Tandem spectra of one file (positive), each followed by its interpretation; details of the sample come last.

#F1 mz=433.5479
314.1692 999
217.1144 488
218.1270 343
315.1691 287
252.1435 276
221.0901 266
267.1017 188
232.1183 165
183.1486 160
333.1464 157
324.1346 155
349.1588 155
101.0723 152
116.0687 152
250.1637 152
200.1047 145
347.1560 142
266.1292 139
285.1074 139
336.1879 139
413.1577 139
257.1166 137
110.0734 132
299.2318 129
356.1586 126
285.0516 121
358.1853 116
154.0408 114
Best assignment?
Small ions: 116.0687 C5H10NO2+, 101.0723 C4H9N2O+. Formula: undetermined. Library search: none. Eluted at 133 s.

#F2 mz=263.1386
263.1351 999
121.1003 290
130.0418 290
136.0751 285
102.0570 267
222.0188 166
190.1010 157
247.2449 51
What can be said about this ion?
Best ion formula, uncertain: C14H19N2O3+. May be an in-source fragment. Eluted at 143 s.
Fragment ions: 263.1351 = precursor; 136.0751 = C8H10NO+; 121.1003 = C9H13+

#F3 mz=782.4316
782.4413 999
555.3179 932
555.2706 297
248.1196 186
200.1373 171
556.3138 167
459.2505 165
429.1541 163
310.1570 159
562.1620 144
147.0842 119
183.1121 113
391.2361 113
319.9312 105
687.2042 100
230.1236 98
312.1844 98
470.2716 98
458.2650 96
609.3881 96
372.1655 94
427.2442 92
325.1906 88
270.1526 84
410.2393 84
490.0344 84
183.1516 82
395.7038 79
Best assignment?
Best ion formula, uncertain: C35H60N9O11+. This scan alone may not settle the call. Eluted at 162 s.
Fragment ions: 782.4413 = precursor; 230.1236 = C8H16N5O3+; 183.1121 = C9H15N2O2+
Ranked candidates for C35H59N9O11 [M+H]+: CCC(C)C(NC(=O)C(N)CC(N)=O)C(=O)N1CCCC1C(=O)N1CCCC1C(=O)NC(CC(C)C)C(=O)NC(C(=O)NC(CCC(N)=O)C(=O)O)C(C)O 0.16; other 0.84

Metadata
Organism: Staphylococcus aureus
Acquired on: maXis
Sample: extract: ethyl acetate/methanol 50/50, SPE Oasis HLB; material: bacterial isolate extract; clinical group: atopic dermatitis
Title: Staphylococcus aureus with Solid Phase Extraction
